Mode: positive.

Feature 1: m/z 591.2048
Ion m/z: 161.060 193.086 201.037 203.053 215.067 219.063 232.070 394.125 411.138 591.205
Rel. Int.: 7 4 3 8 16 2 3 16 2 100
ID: Likely formula C27H36O13 ([M+Na]+, ion C27H36NaO13+). Class: Lignan glycosides. tR 4.3 min.
Candidates for C27H36O13 [M+Na]+, with the chance of each: 0.17 COc1cc(C(O)C(CO)Oc2c(OC)cc(C=CCOC3OC(CO)C(O)C(O)C3O)cc2OC)ccc1O | 0.83 other
Peak formulas, by exact mass: m/z 591.205 C27H36NaO13+ (precursor) | m/z 232.070 C11H13NaO4+• | m/z 219.063 C10H12NaO4+ | m/z 215.067 C11H12NaO3+ | m/z 203.053 C6H12NaO6+ | m/z 201.037 C6H10NaO6+ | m/z 193.086 C11H13O3+ | m/z 161.060 C10H9O2+

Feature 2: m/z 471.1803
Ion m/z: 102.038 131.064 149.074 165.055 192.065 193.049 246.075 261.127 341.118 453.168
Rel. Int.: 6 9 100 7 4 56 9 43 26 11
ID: Ranked ion formulas (unconfirmed): C21H31N2O8S+ (score 0.31, explains 85%). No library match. tR 4.4 min.

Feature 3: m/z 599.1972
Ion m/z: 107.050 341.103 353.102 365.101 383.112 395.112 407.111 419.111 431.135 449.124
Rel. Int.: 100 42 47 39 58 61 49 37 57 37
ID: Likely Phloretin + C-Hex, C-Hex, O=C(CCc1ccc(O)cc1)c1c(O)c(C2OC(CO)C(O)C(O)C2O)c(O)c(C2OC(CO)C(O)C(O)C2O)c1O (C27H34O15, [M+H]+). Class: Linear 1,3-diarylpropanoids. tR 4.4 min.
Candidates for C27H34O15 [M+H]+, with the chance of each: 0.74 Phloretin + C-Hex, C-Hex, O=C(CCc1ccc(O)cc1)c1c(O)c(C2OC(CO)C(O)C(O)C2O)c(O)c(C2OC(CO)C(O)C(O)C2O)c1O | 0.04 O=C(CCc1cc(C2OC(CO)C(O)C(O)C2O)c(O)c(C2OC(CO)C(O)C(O)C2O)c1)c1c(O)cc(O)cc1O | 0.22 other
Peak formulas, by exact mass: m/z 449.124 C25H21O8+ | m/z 431.135 C22H23O9+ | m/z 341.103 C19H17O6+ | m/z 107.050 C7H7O+ hydroxybenzyl

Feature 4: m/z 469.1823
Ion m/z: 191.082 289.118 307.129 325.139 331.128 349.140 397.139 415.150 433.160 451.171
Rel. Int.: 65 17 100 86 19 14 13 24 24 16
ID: Tentative composition C21H29N2O10+. tR 4.4 min.
Peak formulas, by exact mass: m/z 451.171 C21H27N2O9+ (loss of H2O) | m/z 433.160 C21H25N2O8+ (loss of 2 H2O) | m/z 415.150 C21H23N2O7+ (loss of 3 H2O) | m/z 397.139 C21H21N2O6+ (loss of H8O4) | m/z 349.140 C17H21N2O6+ | m/z 331.128 C17H19N2O5+ | m/z 325.139 C15H21N2O6+ | m/z 307.129 C15H19N2O5+ | m/z 289.118 C15H17N2O4+ | m/z 191.082 C10H11N2O2+

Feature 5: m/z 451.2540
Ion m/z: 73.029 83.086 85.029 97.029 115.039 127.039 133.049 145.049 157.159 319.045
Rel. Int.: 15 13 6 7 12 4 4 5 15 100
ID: Ion formula C21H39O10+; adduct and structure open. Much of the strong signal is not assigned to this ion. tR 4.5 min.

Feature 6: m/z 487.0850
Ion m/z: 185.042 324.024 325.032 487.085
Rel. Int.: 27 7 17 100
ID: Tentatively Hyperoside, O=c1c(OC2OC(CO)C(O)C(O)C2O)c(-c2ccc(O)c(O)c2)oc2cc(O)cc(O)c12 or a related isomer (C21H20O12, [M+Na]+). Class: Flavonoids. tR 4.5 min.
Candidates for C21H20O12 [M+Na]+, with the chance of each: 0.65 Hyperoside, O=c1c(OC2OC(CO)C(O)C(O)C2O)c(-c2ccc(O)c(O)c2)oc2cc(O)cc(O)c12 | 0.08 Isoquercitroside, O=c1c(OC2OC(C(O)CO)C(O)C2O)c(-c2ccc(O)c(O)c2)oc2cc(O)cc(O)c12 | 0.27 other
Peak formulas, by exact mass: m/z 487.085 C21H20NaO12+ (precursor) | m/z 325.032 C15H10NaO7+ | m/z 324.024 C15H9NaO7+• | m/z 185.042 C6H10NaO5+

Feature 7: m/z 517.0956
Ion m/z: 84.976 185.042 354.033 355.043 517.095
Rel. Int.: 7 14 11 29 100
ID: Tentatively Laricitrin 3-O-glucoside, COc1cc(-c2oc3cc(O)cc(O)c3c(=O)c2OC2OC(CO)C(O)C(O)C2O)cc(O)c1O or a related isomer (C22H22O13, [M+Na]+). Class: Flavonoids. tR 4.6 min.
Candidates for C22H22O13 [M+Na]+, with the chance of each: 0.11 Laricitrin 3-O-glucoside, COc1cc(-c2oc3cc(O)cc(O)c3c(=O)c2OC2OC(CO)C(O)C(O)C2O)cc(O)c1O | 0.03 COc1c(O)cc2oc(-c3ccc(O)c(O)c3)c(OC3OC(CO)C(O)C(O)C3O)c(=O)c2c1O | 0.86 other
Peak formulas, by exact mass: m/z 517.095 C22H22NaO13+ (precursor) | m/z 355.043 C16H12NaO8+ | m/z 185.042 C6H10NaO5+

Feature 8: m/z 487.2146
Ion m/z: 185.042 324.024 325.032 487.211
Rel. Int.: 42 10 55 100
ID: Tentative composition C21H36NaO11+. A better scan would help confirm this. tR 4.6 min.

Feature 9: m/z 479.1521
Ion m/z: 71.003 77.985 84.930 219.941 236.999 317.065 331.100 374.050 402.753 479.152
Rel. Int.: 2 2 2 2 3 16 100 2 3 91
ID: Tentative composition C21H28NaO11+. Class: Cinnamic acids and derivatives. tR 4.6 min.
Candidates for C21H28O11 [M+Na]+, with the chance of each: 0.14 CC1OC(OCC2OC(OC(=O)C=Cc3ccccc3)C(O)C(O)C2O)C(O)C(O)C1O | 0.86 other
Peak formulas, by exact mass: m/z 479.152 C21H28NaO11+ (precursor) | m/z 331.100 C12H20NaO9+

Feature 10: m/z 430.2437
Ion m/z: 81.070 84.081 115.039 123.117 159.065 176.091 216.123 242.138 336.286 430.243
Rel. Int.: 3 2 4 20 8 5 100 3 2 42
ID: Likely COC(=O)CCC(=O)OCCN1C(C)(C)CC(OC(=O)CCC(=O)OC)CC1(C)C (C21H35NO8, [M+H]+). Class: Carboxylic acids and derivatives. tR 4.6 min.
Candidates for C21H35NO8 [M+H]+, with the chance of each: 0.77 COC(=O)CCC(=O)OCCN1C(C)(C)CC(OC(=O)CCC(=O)OC)CC1(C)C | 0.23 other
Peak formulas, by exact mass: m/z 430.243 C21H36NO8+ (precursor) | m/z 216.123 C10H18NO4+ | m/z 176.091 C7H14NO4+ | m/z 159.065 C7H11O4+ (piece *CCOC(=O)CCC(=O)OC) | m/z 123.117 C9H15+

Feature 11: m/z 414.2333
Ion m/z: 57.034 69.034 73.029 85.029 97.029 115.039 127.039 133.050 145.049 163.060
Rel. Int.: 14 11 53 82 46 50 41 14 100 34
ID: Tentatively hexyl 6-O-pentopyranosylhexopyranoside, CCCCCCOC1OC(COC2OCC(O)C(O)C2O)C(O)C(O)C1O or a related isomer (C17H32O10, [M+NH4]+). Class: Fatty Acyls. tR 4.6 min.
Candidates for C17H32O10 [M+NH4]+, with the chance of each: 0.42 hexyl 6-O-pentopyranosylhexopyranoside, CCCCCCOC1OC(COC2OCC(O)C(O)C2O)C(O)C(O)C1O | 0.09 1-Hexanol arabinosylglucoside, CCCCCCOC1OC(COC2OC(CO)C(O)C2O)C(O)C(O)C1O | 0.49 other
Peak formulas, by exact mass: m/z 163.060 C6H11O5+ | m/z 145.049 C6H9O4+ | m/z 133.050 C5H9O4+ | m/z 127.039 C6H7O3+ | m/z 115.039 C5H7O3+ | m/z 97.029 C5H5O2+ | m/z 85.029 C4H5O2+ | m/z 73.029 C3H5O2+ | m/z 69.034 C4H5O+ | m/z 57.034 C3H5O+

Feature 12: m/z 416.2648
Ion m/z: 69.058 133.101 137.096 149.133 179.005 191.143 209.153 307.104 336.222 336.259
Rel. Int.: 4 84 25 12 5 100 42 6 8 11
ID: Likely formula C21H34O7 ([M+NH4]+, ion C21H38NO7+). tR 4.7 min.
Peak formulas, by exact mass: m/z 209.153 C13H21O2+ | m/z 191.143 C13H19O+ | m/z 149.133 C11H17+ | m/z 137.096 C9H13O+ | m/z 133.101 C10H13+

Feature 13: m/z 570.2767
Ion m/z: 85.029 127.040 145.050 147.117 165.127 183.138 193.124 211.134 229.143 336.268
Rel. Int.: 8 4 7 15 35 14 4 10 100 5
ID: Tentative composition C24H44NO14+. tR 4.7 min.
Peak formulas, by exact mass: m/z 229.143 C12H21O4+ | m/z 211.134 C12H19O3+ | m/z 183.138 C11H19O2+ | m/z 165.127 C11H17O+ | m/z 147.117 C11H15+ | m/z 145.050 C6H9O4+ | m/z 85.029 C4H5O2+

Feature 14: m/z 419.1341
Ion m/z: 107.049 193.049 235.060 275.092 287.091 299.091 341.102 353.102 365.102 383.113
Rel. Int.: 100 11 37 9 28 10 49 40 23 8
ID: [M+H-H2O]+ of C21H24O10; probably Nothofagin, O=C(CCc1ccc(O)cc1)c1c(O)cc(O)c(C2OC(CO)C(O)C(O)C2O)c1O or a near isomer. Class: Linear 1,3-diarylpropanoids. tR 4.7 min.
Candidates for C21H24O10 [M+H-H2O]+, with the chance of each: 0.36 Nothofagin, O=C(CCc1ccc(O)cc1)c1c(O)cc(O)c(C2OC(CO)C(O)C(O)C2O)c1O | 0.04 Phloridzin, O=C(CCc1ccc(O)cc1)c1c(O)cc(O)cc1OC1OC(CO)C(O)C(O)C1O | 0.60 other
Peak formulas, by exact mass: m/z 383.113 C21H19O7+ (loss of 2 H2O) | m/z 365.102 C21H17O6+ (loss of 3 H2O) | m/z 353.102 C20H17O6+ (loss of CH6O3) | m/z 341.102 C19H17O6+ (loss of C2H6O3) | m/z 299.091 C17H15O5+ | m/z 287.091 C16H15O5+ | m/z 275.092 C15H15O5+ | m/z 235.060 C12H11O5+ | m/z 193.049 C10H9O4+ | m/z 107.049 C7H7O+

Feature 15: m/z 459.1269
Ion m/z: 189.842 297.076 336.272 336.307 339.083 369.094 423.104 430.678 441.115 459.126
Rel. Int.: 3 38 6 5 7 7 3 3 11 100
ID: Tentatively Phloridzin, O=C(CCc1ccc(O)cc1)c1c(O)cc(O)cc1OC1OC(CO)C(O)C(O)C1O or a related isomer (C21H24O10, [M+Na]+). tR 4.7 min.
Candidates for C21H24O10 [M+Na]+, with the chance of each: 0.38 Phloridzin, O=C(CCc1ccc(O)cc1)c1c(O)cc(O)cc1OC1OC(CO)C(O)C(O)C1O | 0.07 Nothofagin, O=C(CCc1ccc(O)cc1)c1c(O)cc(O)c(C2OC(CO)C(O)C(O)C2O)c1O | 0.55 other
Peak formulas, by exact mass: m/z 459.126 C21H24NaO10+ (precursor) | m/z 441.115 C21H22NaO9+ (loss of H2O) | m/z 369.094 C18H18NaO7+ (loss of C3H6O3) | m/z 339.083 C17H16NaO6+ | m/z 297.076 C17H13O5+

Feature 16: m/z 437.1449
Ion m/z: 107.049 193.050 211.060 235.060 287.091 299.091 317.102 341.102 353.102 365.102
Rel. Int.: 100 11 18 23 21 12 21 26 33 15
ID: [M+H]+ of C21H24O10; probably Nothofagin, O=C(CCc1ccc(O)cc1)c1c(O)cc(O)c(C2OC(CO)C(O)C(O)C2O)c1O or a near isomer. Class: Linear 1,3-diarylpropanoids. tR 4.7 min.
Candidates for C21H24O10 [M+H]+, with the chance of each: 0.47 Nothofagin, O=C(CCc1ccc(O)cc1)c1c(O)cc(O)c(C2OC(CO)C(O)C(O)C2O)c1O | 0.03 Phloridzin, O=C(CCc1ccc(O)cc1)c1c(O)cc(O)cc1OC1OC(CO)C(O)C(O)C1O | 0.50 other
Peak formulas, by exact mass: m/z 365.102 C21H17O6+ (loss of H8O4) | m/z 353.102 C20H17O6+ (loss of CH8O4) | m/z 341.102 C19H17O6+ (loss of C2H8O4) | m/z 317.102 C17H17O6+ | m/z 299.091 C17H15O5+ | m/z 287.091 C16H15O5+ | m/z 235.060 C12H11O5+ | m/z 211.060 C10H11O5+ | m/z 193.050 C10H9O4+ | m/z 107.049 C7H7O+

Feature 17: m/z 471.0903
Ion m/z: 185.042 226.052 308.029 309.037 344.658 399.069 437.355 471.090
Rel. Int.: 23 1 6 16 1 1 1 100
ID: [M+Na]+ of C21H20O11; probably Kaempferol-3-O-glucoside, O=c1c(OC2OC(CO)C(O)C(O)C2O)c(-c2ccc(O)cc2)oc2cc(O)cc(O)c12 or a near isomer. Class: Flavonoids. tR 4.7 min.
Candidates for C21H20O11 [M+Na]+, with the chance of each: 0.81 Kaempferol-3-O-glucoside, O=c1c(OC2OC(CO)C(O)C(O)C2O)c(-c2ccc(O)cc2)oc2cc(O)cc(O)c12 | 0.04 kaempferol 3-O-glucofuranoside, O=c1c(OC2OC(C(O)CO)C(O)C2O)c(-c2ccc(O)cc2)oc2cc(O)cc(O)c12 | 0.15 other
Peak formulas, by exact mass: m/z 471.090 C21H20NaO11+ (precursor) | m/z 309.037 C15H10NaO6+ | m/z 308.029 C15H9NaO6+• | m/z 185.042 C6H10NaO5+

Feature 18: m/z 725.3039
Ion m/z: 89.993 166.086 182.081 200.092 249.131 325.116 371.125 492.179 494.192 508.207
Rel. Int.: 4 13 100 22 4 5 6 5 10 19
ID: Ranked ion formulas (unconfirmed): C39H46N2NaO10+ (score 0.18, explains 81%). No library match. tR 4.8 min.

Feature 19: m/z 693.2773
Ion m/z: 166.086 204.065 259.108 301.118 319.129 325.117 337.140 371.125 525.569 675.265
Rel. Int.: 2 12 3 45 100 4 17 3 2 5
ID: Likely formula C35H40N4O11 ([M+H]+, ion C35H41N4O11+). Class: Tetrapyrroles and derivatives. tR 4.8 min.
Candidates for C35H40N4O11 [M+H]+, with the chance of each: 0.11 COC(=O)C1C(=O)c2c([nH]c(Cc3[nH]c(C=O)c(C)c3CCO)c2C)C1c1[nH]c(C=C2NC(=O)C(C(O)CO)=C2CO)c(C)c1CCC(=O)O (in silico) | 0.89 other
Peak formulas, by exact mass: m/z 675.265 C35H39N4O10+ (loss of H2O) | m/z 337.140 C16H21N2O6+ | m/z 319.129 C16H19N2O5+ | m/z 301.118 C16H17N2O4+ | m/z 204.065 C11H10NO3+

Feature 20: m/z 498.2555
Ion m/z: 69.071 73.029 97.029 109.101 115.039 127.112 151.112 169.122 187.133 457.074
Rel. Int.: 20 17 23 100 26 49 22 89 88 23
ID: Likely formula C21H36O12 ([M+NH4]+, ion C21H40NO12+). tR 4.8 min.
Peak formulas, by exact mass: m/z 187.133 C10H19O3+ | m/z 169.122 C10H17O2+ | m/z 151.112 C10H15O+ | m/z 127.112 C8H15O+ | m/z 115.039 C5H7O3+ | m/z 109.101 C8H13+ | m/z 97.029 C5H5O2+ | m/z 73.029 C3H5O2+ | m/z 69.071 C5H9+

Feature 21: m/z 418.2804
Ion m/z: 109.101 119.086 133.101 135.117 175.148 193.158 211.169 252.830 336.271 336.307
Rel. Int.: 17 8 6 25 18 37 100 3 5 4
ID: Likely formula C21H36O7 ([M+NH4]+, ion C21H40NO7+). tR 4.8 min.
Peak formulas, by exact mass: m/z 211.169 C13H23O2+ | m/z 193.158 C13H21O+ | m/z 175.148 C13H19+ | m/z 135.117 C10H15+ | m/z 133.101 C10H13+ | m/z 119.086 C9H11+ | m/z 109.101 C8H13+

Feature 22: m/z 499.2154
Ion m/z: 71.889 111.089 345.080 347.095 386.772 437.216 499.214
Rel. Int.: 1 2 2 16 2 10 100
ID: Ranked ion formulas (unconfirmed): C22H36NaO11+ (score 0.25, explains 68%). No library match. tR 4.8 min.

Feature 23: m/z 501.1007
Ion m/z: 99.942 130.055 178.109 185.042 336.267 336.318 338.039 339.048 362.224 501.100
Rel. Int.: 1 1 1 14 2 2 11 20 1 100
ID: Likely formula C22H22O12 ([M+Na]+, ion C22H22NaO12+). A better scan would help confirm this. tR 4.8 min.
Peak formulas, by exact mass: m/z 501.100 C22H22NaO12+ (precursor) | m/z 339.048 C16H12NaO7+ | m/z 185.042 C6H10NaO5+

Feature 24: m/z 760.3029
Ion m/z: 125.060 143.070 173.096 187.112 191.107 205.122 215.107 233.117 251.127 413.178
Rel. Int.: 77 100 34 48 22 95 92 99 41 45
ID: Tentative composition C34H50NO18+. tR 4.9 min.
Peak formulas, by exact mass: m/z 413.178 C30H23NO+• | m/z 251.127 C14H19O4+ | m/z 233.117 C14H17O3+ | m/z 215.107 C14H15O2+ | m/z 205.122 C13H17O2+ | m/z 191.107 C12H15O2+ | m/z 187.112 C13H15O+ | m/z 173.096 C12H13O+ | m/z 143.070 C7H11O3+ | m/z 125.060 C7H9O2+

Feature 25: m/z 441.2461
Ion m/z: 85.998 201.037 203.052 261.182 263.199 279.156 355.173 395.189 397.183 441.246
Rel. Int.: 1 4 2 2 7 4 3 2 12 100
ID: Tentative composition C21H38NaO8+. tR 4.9 min.
Candidates for C21H38O8 [M+Na]+, with the chance of each: 0.20 C=CC(C)(O)CCC=C(C)CCC(OC1OC(CO)C(O)C(O)C1O)C(C)(C)O | 0.09 C=CC(C)(O)CCC=C(C)CCC(O)C(C)(C)OC1OC(CO)C(O)C(O)C1O | 0.08 C=CC(C)(O)CCC(C)=CCCC(O)C(C)(C)OC1OC(CO)C(O)C(O)C1O | 0.63 other
Peak formulas, by exact mass: m/z 441.246 C21H38NaO8+ (precursor) | m/z 397.183 C18H30NaO8+ (loss of C3H8) | m/z 355.173 C16H28NaO7+ (loss of C5H10O) | m/z 279.156 C14H24NaO4+ | m/z 263.199 C15H28NaO2+ | m/z 201.037 C6H10NaO6+

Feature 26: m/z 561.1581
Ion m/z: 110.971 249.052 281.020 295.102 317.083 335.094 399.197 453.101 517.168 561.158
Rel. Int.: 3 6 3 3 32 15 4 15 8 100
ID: Tentative composition C25H30NaO13+. A better scan would help confirm this. tR 4.9 min.

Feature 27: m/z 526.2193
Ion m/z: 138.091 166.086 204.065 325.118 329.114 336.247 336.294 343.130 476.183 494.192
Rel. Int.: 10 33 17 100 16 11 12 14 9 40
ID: Likely formula C27H31N3O8 ([M+H]+, ion C27H32N3O8+). Class: Tetrapyrroles and derivatives. tR 4.9 min.
Peak formulas, by exact mass: m/z 494.192 C26H28N3O7+ (loss of CH4O) | m/z 476.183 C26H26N3O6+ (loss of CH6O2) | m/z 343.130 C18H19N2O5+ | m/z 329.114 C17H17N2O5+ | m/z 325.118 C18H17N2O4+ | m/z 204.065 C11H10NO3+ | m/z 166.086 C9H12NO2+ | m/z 138.091 C8H12NO+

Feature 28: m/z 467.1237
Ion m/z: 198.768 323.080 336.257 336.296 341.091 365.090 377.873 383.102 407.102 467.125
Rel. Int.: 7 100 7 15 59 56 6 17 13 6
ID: Ranked ion formulas (unconfirmed): C19H23N4O8S+ (score 0.24, explains 66%). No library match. tR 4.9 min.

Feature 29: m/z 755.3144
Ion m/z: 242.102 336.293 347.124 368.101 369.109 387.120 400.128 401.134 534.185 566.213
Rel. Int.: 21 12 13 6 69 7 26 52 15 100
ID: Tentative composition C36H51O17+. Another ion of the same compound would help confirm this. tR 5.0 min.

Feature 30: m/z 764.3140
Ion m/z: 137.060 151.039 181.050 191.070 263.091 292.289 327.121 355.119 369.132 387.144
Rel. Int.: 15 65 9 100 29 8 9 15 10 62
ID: Tentatively COc1cc(C2OC(c3cc(OC)c(OC(CO)C(O)c4ccc(OC5OC(CO)C(O)C(O)C5O)c(OC)c4)c(OC)c3)C3COCC23)ccc1O or a related isomer (C37H46O16, [M+NH4]+). Class: Lignan glycosides. tR 5.0 min.
Peak formulas, by exact mass: m/z 387.144 C21H23O7+ | m/z 369.132 C21H21O6+ | m/z 355.119 C20H19O6+ | m/z 263.091 C14H15O5+ | m/z 191.070 C11H11O3+ | m/z 181.050 C9H9O4+ | m/z 151.039 C8H7O3+ | m/z 137.060 C8H9O2+

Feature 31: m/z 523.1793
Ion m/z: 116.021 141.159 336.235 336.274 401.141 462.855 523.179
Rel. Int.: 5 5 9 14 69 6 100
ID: Tentative composition C23H32NaO12+. tR 5.1 min.
Peak formulas, by exact mass: m/z 523.179 C23H32NaO12+ (precursor) | m/z 401.141 C16H26NaO10+

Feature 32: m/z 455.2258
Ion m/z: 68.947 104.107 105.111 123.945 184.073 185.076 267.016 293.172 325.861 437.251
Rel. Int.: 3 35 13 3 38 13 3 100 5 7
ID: Losses from the precursor: C6H10O5 to 293.172. Small ions: 104.107 C5H14NO+. Possible markers: 104.107 (choline). No formula scored well. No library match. tR 5.1 min.

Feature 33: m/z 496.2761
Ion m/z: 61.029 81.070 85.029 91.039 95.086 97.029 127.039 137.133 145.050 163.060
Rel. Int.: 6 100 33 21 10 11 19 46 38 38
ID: Tentatively Jasminoside N, CC(C)=CCCC(C)=CCOC1OC(COC2OC(CO)C(O)C(O)C2O)C(O)C(O)C1O or a related isomer (C22H38O11, [M+NH4]+). Class: Prenol lipids. tR 5.2 min.
Candidates for C22H38O11 [M+NH4]+, with the chance of each: 0.12 Jasminoside N, CC(C)=CCCC(C)=CCOC1OC(COC2OC(CO)C(O)C(O)C2O)C(O)C(O)C1O | 0.09 C=CC(C)(CCC=C(C)C)OC1OC(CO)C(OC2OC(CO)C(O)C(O)C2O)C(O)C1O | 0.06 CC(C)=CCCC(C)=CCOC1OC(CO)C(OC2OC(CO)C(O)C(O)C2O)C(O)C1O | 0.03 C=CC(C)(CCC=C(C)C)OC1OC(COC2OC(CO)C(O)C(O)C2O)C(O)C(O)C1O (in silico) | 0.70 other
Peak formulas, by exact mass: m/z 163.060 C6H11O5+ | m/z 145.050 C6H9O4+ | m/z 137.133 C10H17+ | m/z 127.039 C6H7O3+ | m/z 97.029 C5H5O2+ | m/z 95.086 C7H11+ | m/z 91.039 C3H7O3+ | m/z 85.029 C4H5O2+ | m/z 81.070 C6H9+ | m/z 61.029 C2H5O2+

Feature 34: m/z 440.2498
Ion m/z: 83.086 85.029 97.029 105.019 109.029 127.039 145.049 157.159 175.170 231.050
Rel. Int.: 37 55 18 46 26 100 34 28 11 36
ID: Likely formula C19H34O10 ([M+NH4]+, ion C19H38NO10+). tR 5.2 min.
Peak formulas, by exact mass: m/z 231.050 C9H11O7+ | m/z 175.170 C10H23O2+ | m/z 157.159 C10H21O+ | m/z 145.049 C6H9O4+ | m/z 127.039 C6H7O3+ | m/z 109.029 C6H5O2+ | m/z 105.019 C3H5O4+ | m/z 97.029 C5H5O2+ | m/z 85.029 C4H5O2+ | m/z 83.086 C6H11+

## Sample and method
Organism or sample type: Pelargonium
MS platform: Orbitrap Fusion
Sample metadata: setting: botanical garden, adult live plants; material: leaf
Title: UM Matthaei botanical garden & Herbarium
Tags: Plant peptides
Accession: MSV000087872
